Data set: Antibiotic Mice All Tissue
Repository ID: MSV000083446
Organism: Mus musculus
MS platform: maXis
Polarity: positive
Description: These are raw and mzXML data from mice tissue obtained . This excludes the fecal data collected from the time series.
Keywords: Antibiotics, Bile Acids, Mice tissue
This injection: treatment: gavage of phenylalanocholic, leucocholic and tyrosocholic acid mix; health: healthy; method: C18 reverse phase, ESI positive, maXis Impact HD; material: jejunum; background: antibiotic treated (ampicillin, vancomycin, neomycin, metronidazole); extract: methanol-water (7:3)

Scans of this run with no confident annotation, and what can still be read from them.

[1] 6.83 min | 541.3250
Strong (>10%): 104.1074 [C5H14NO+] 485.2580 [C20H42N2O9P+] | Weak (<10%): 86.0968 105.1085 146.9801 184.0722 339.2827 486.2566 504.3386 541.3237 [C24H50N2O9P+ (precursor)]
Best ion formula, uncertain: C24H50N2O9P+. This ion alone may not settle the call.

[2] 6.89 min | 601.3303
Strong (>10%): 155.0093 [C3H8O5P+] 341.3018 [C21H41O3+] 342.3051 | Weak (<10%): 98.9840 [H4O4P+] 173.0166 261.0349 267.2634 317.0564 335.0706 343.3065
Likely the lipid LPI 18:0 (C27H53O12P, [M+H]+).

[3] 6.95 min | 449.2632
Strong (>10%): 95.0842 [C7H11+] 113.0001 [CH6O4P+] 135.1152 [C10H15+] 169.0259 [C4H10O5P+] 245.2168 337.2704 [C21H37O3+] 338.2690 | Weak (<10%): 81.0700 [C6H9+] 123.1182 [C9H15+] 263.2368 [C18H31O+]
Likely formula C22H41O7P ([M+H]+, ion C22H42O7P+). Class: Glycerophospholipids.
Ranked candidates for C22H41O7P [M+H]+: CCCCCC=CCC=CCCCCCCCC(=O)OCC(O)COP(=O)(O)OC (46%); CCCCCC=CCC=CCCCCCCCC(=O)OC(CO)COP(=O)(O)OC (in silico) (6%); not listed (48%)

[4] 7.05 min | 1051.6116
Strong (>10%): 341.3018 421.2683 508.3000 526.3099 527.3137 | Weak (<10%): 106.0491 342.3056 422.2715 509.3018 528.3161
Ion formula C48H97N2O18P2+; adduct and structure open. Much of the strong signal is not assigned to this ion.

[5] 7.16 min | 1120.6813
Strong (>10%): 341.3033 [C21H41O3+] 421.2695 482.3201 496.3353 508.3020 526.3121 527.3111 | Weak (<10%): 342.3036 354.2649 382.2731
Best ion formula, uncertain: C52H104N3O18P2+. Class: Glycerophospholipids. This ion alone may not settle the call.

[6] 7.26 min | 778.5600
Strong (>10%): 184.0738 341.3039 [C21H41O3+] 342.3081 464.3128 [C23H47NO6P+] 482.3265 | Weak (<10%): 216.0648 310.3102 [C20H40NO+] 421.2644 465.3114 483.3320
Likely formula C41H80NO10P ([M+H]+, ion C41H81NO10P+). Class: Glycerophospholipids.

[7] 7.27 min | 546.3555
Strong (>10%): 104.1078 [C5H14NO+] 146.9824 184.0737 341.3057 [C21H41O3+] 342.3068 487.2809 [C23H45NaO7P+] | Weak (<10%): 86.0977 [C5H12N+] 285.2797 [C18H37O2+] 488.2822 546.3527 [C26H54NNaO7P+ (precursor)]
Likely the lipid LPC 18:0 (C26H54NO7P, [M+Na]+).

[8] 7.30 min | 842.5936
Strong (>10%): 146.9840 [C4H4O4P+] 184.0747 487.2777 524.3737 546.3544 [C28H53NO7P+] 547.3621 | Weak (<10%): 104.1077 [C5H14NO+] 341.3107 525.3688 548.3560
Best ion formula, uncertain: C46H85NO10P+.

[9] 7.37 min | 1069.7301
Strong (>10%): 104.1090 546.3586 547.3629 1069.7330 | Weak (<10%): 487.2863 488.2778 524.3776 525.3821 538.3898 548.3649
Ion formula C52H108N2NaO14P2+; adduct and structure open. Much of the strong signal is not assigned to this ion.

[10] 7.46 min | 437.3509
Strong (>10%): 98.9851 112.0874 [C5H10N3+] 116.0721 [C5H10NO2+] 155.0107 158.0928 [C6H12N3O2+] 175.1185 [C6H15N4O2+] 183.0415 313.2746 [C19H37O3+] 378.2993 [C23H40NO3+] 437.3505 [C24H45N4O3+ (precursor)]
Likely the lipid FA 18:2 amide of arginine (C24H44N4O3, [M+H]+).

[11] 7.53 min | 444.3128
Strong (>10%): 119.0495 [C8H7O+] 123.0445 [C7H7O2+] 136.0764 [C8H10NO+] 147.0453 [C9H7O2+] 165.0550 [C9H9O3+] 182.0822 [C9H12NO3+] | Weak (<10%): 91.0559 137.0796 166.0598 183.0854
Tentatively the lipid FA 18:2 amide of tyrosine (C27H41NO4, [M+H]+).

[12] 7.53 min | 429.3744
Strong (>10%): 137.0975 [C9H13O+] 165.0916 [C10H13O2+] 166.0968 | Weak (<10%): 138.1002 163.0747 179.0876 205.1193
Likely formula C29H48O2 ([M+H]+, ion C29H49O2+). Class: Prenol lipids.
Ranked candidates for C29H48O2 [M+H]+: Cc1c(C)c2c(c(C)c1O)CCC(C)(C=CCC(C)CCCC(C)CCCC(C)C)O2 (19%); Cc1c(C)c2c(c(C)c1O)CCC(C)(CCCC(C)CCCC(C)CCC1CC1C)O2 (5%); C=C(C)C(CCC(C)CCCC(C)C)CCC1(C)CCc2c(C)c(O)c(C)c(C)c2O1 (4%); CCCCCCCCCCCCCC=CCC1(C)CCc2c(C)c(O)c(C)c(C)c2O1 (3%); not listed (69%)

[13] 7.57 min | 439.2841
Strong (>10%): 98.9856 [H4O4P+] 116.0727 127.0163 155.0112 158.0925 175.1185 183.0425 201.0507 [C5H14O6P+] 313.2741 [C19H37O3+] | Weak (<10%): 95.0861 [C7H11+]
Tentatively CCCCCCCCCCCCCCCC(=O)OCC(O)COP(=O)(O)OCC or a related isomer (C21H43O7P, [M+H]+). A better scan would help confirm this.
Ranked candidates for C21H43O7P [M+H]+: CCCCCCCCCCCCCCCC(=O)OCC(O)COP(=O)(O)OCC (60%); not listed (40%)

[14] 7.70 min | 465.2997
Strong (>10%): 95.0877 98.9850 [H4O4P+] 107.0862 [C8H11+] 109.1029 [C8H13+] 127.0154 [C2H8O4P+] 155.0109 183.0420 201.0570 339.2885 [C21H39O3+] 340.2927
Likely formula C23H45O7P ([M+H]+, ion C23H46O7P+). Class: Glycerophospholipids. A better scan would help confirm this.
Ranked candidates for C23H45O7P [M+H]+: CCCCCCCCC=CCCCCCCCC(=O)OCC(O)COP(=O)(O)OCC (42%); CCCCCCCCC=CCCCCCCCC(=O)OCC(O)COP(=O)(OC)OC (8%); not listed (50%)

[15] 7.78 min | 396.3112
Strong (>10%): 91.0563 93.0717 [C7H9+] 105.0693 [C8H9+] 119.0853 [C9H11+] 131.0861 [C10H11+] 133.1020 [C10H13+] 143.0860 [C11H11+] 145.1019 [C11H13+] 171.1153 [C13H15+] 175.1497 [C13H19+]
Ion formula C23H42NO4+; adduct and structure open.

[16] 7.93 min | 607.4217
Strong (>10%): 165.0917 [C10H13O2+] 166.0924 184.0770 282.2811 283.2770 | Weak (<10%): 125.0023 137.0910 165.0583 185.0719 252.2694
Best ion formula, uncertain: C35H59O8+. Class: Prenol lipids. A better scan would help confirm this.

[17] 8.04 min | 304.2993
Strong (>10%): 91.0545 [C7H7+] 212.2368 [C14H30N+] 213.2422 | Weak (<10%): 92.0573 93.0707 [C7H9+] 103.0560 122.1006 139.1160 159.1178 161.0579
Likely Benzododecinium, CCCCCCCCCCCC[N+](C)(C)Cc1ccccc1 or a close isomer (C21H38N, [M]+). Class: Benzene and substituted derivatives.
Ranked candidates for C21H38N [M]+: Benzododecinium, CCCCCCCCCCCC[N+](C)(C)Cc1ccccc1 (78%); not listed (22%)

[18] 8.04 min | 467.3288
Strong (>10%): 132.0796 [C9H10N+] 146.0600 [C9H8NO+] 159.0927 [C10H11N2+] 188.0691 [C11H10NO2+] 189.0729 | Weak (<10%): 130.0656 [C9H8N+] 144.0807 [C10H10N+] 147.0646 155.0098 205.0968 [C11H13N2O2+]
Tentatively the lipid FA 18:2 amide of tryptophan (C29H42N2O3, [M+H]+).

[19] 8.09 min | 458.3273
Strong (>10%): 95.0891 119.0495 [C8H7O+] 136.0757 [C8H10NO+] 137.0615 [C8H9O2+] 147.0458 [C9H7O2+] 179.0705 [C10H11O3+] 196.0988 [C10H14NO3+] | Weak (<10%): 109.1017 [C8H13+] 180.0631 313.2017
Best ion formula, uncertain: C28H44NO4+. A better scan would help confirm this.

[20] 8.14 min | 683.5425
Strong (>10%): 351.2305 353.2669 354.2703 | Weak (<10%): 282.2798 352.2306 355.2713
Best ion formula, uncertain: C38H76NaO8+. A better scan would help confirm this.

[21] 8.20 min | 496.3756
Strong (>10%): 104.1072 [C5H14NO+] 184.0736 322.3445 [C22H44N+] | Weak (<10%): 98.9860 125.0007 155.0094 [C3H8O5P+] 173.0193 185.0757 323.3479 453.3369
Likely formula C25H54NO6P ([M+H]+, ion C25H55NO6P+). Class: Glycerophospholipids.
Ranked candidates for C25H54NO6P [M+H]+: 1-O-hexadecyl-2-C-methyl-3-phosphatidylcholine, CCCCCCCCCCCCCCCCOCC(C)(O)COP(=O)([O-])OCC[N+](C)(C)C (30%); 1-O-Hexadecyl-2-O-methyl-rac-glycero-3-phosphocholine, CCCCCCCCCCCCCCCCOCC(COP(=O)([O-])OCC[N+](C)(C)C)OC (6%); not listed (64%)

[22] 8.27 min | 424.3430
Strong (>10%): 85.0295 [C4H5O2+] 120.0816 [C8H10N+] 144.1020 [C7H14NO2+] 424.3442 [C25H46NO4+ (precursor)] | Weak (<10%): 81.0723 86.0319 109.1031 133.1047 135.1193 245.2247 [C18H29+]
Likely the lipid CAR 18:2 (C25H46NO4, [M]+).

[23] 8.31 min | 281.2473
Strong (>10%): 91.0545 [C7H7+] 93.0696 [C7H9+] 95.0882 105.0708 [C8H9+] 107.0899 109.1022 [C8H13+] 119.0871 [C9H11+] 121.1006 [C9H13+] 133.0995 [C10H13+] 135.1180 [C10H15+]
Ion formula C18H33O2+; adduct and structure open. Class: Fatty Acyls.

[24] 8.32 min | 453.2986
Strong (>10%): 113.0010 [CH6O4P+] 169.0257 [C4H10O5P+] 341.3055 [C21H41O3+] | Weak (<10%): 107.0869 [C8H11+] 117.0887 154.0237 170.0297 201.1897 341.2457 [C16H38O5P+] 342.3080
Tentatively CCCCCCCCCCCCCCCCCC(=O)OCC(O)COP(=O)(O)OC or a related isomer (C22H45O7P, [M+H]+). Class: Glycerophospholipids.
Ranked candidates for C22H45O7P [M+H]+: CCCCCCCCCCCCCCCCCC(=O)OCC(O)COP(=O)(O)OC (64%); CCCCCCCCCCCCCCCCCC(=O)OC(CO)COP(=O)(O)OC (in silico) (3%); not listed (33%)

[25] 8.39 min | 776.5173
Strong (>10%): 126.0236 184.0733 [C5H15NO4P+] 306.2781 [C20H36NO+] 337.2532 355.2629 462.2742 [C26H41NO4P+] 463.2700 480.2781 481.2824 497.2769
Tentatively the lipid PC 36:6;O (C44H76NO9P, [M+H-H2O]+).

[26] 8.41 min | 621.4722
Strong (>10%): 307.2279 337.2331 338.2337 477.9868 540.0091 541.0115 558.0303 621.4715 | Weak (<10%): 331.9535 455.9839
Best ion formula, uncertain: C35H66NaO7+. A better scan would help confirm this.

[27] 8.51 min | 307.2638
Strong (>10%): 79.0543 [C6H7+] 91.0550 [C7H7+] 93.0695 [C7H9+] 95.0861 [C7H11+] 105.0730 107.0854 [C8H11+] 109.1021 [C8H13+] 110.1061 131.0849 [C10H11+] 145.1022 [C11H13+]
Best ion formula, uncertain: C20H35O2+. A better scan would help confirm this.

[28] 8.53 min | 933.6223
Strong (>10%): 183.0409 [C5H12O5P+] 201.0501 [C5H14O6P+] 341.3036 [C21H41O3+] 342.3052 449.3031 | Weak (<10%): 155.0119 184.0447 229.1463 450.3066 489.2992
Best ion formula, uncertain: C46H95O14P2+. This ion alone may not settle the call.

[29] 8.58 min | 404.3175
Strong (>10%): 103.0555 [C8H7+] 120.0820 [C8H10N+] 166.0863 [C9H12NO2+] | Weak (<10%): 95.0845 [C7H11+] 121.0850 131.0505 [C9H7O+] 149.0564
Likely Phe-C16:0, CCCCCCCCCCCCCCCC(=O)NC(Cc1ccccc1)C(=O)O or a close isomer (C25H41NO3, [M+H]+). Class: Carboxylic acids and derivatives.
Ranked candidates for C25H41NO3 [M+H]+: Phe-C16:0, CCCCCCCCCCCCCCCC(=O)NC(Cc1ccccc1)C(=O)O (82%); not listed (18%)

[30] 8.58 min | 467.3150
Strong (>10%): 98.9846 [H4O4P+] 127.0163 155.0109 183.0413 [C5H12O5P+] 201.0509 [C5H14O6P+] 341.3061 [C21H41O3+] 342.3076 | Weak (<10%): 123.1162 [C9H15+] 156.0140 169.0216
Likely formula C23H47O7P ([M+H]+, ion C23H48O7P+). Class: Glycerophospholipids.
Ranked candidates for C23H47O7P [M+H]+: CCCCCCCCCCCCCCCCCC(=O)OCC(O)COP(=O)(O)OCC (in silico) (18%); not listed (82%)

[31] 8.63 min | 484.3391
Strong (>10%): 98.9852 [H4O4P+] 127.0161 155.0121 183.0403 [C5H12O5P+] 341.3076 [C21H41O3+] 342.3032 [C20H40NO3+] | Weak (<10%): 126.0275 184.0467 201.0482 343.3145
Likely formula C23H47O7P ([M+NH4]+, ion C23H51NO7P+). Class: Glycerophospholipids.
Ranked candidates for C23H47O7P [M+NH4]+: CCCCCCCCCCCCCCCCCC(=O)OCC(O)COP(=O)(O)OCC (in silico) (20%); not listed (80%)

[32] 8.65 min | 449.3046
Strong (>10%): 98.9846 [H4O4P+] 155.0108 [C3H8O5P+] 172.1064 183.0419 | Weak (<10%): 130.0848 144.1056 147.1075 166.0885 184.0467 191.1065
Best ion formula, uncertain: C23H46O6P+. This ion alone may not settle the call.

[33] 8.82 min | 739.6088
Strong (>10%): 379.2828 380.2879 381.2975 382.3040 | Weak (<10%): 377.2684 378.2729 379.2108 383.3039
Best ion formula, uncertain: C42H84NaO8+. A better scan would help confirm this.

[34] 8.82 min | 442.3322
Strong (>10%): 120.0818 [C8H10N+] 175.1187 180.1024 [C10H14NO2+] | Weak (<10%): 103.0557 [C8H7+] 116.0745 121.0608 121.0768 124.0758 [C7H10NO+] 135.1142 440.3654
Likely formula C28H43NO3 ([M+H]+, ion C28H44NO3+). Class: Carboxylic acids and derivatives.
Ranked candidates for C28H43NO3 [M+H]+: CCCCCCCCCCCCCC=CC=CC(=O)NC(Cc1ccccc1)C(=O)OC (in silico) (12%); not listed (88%)
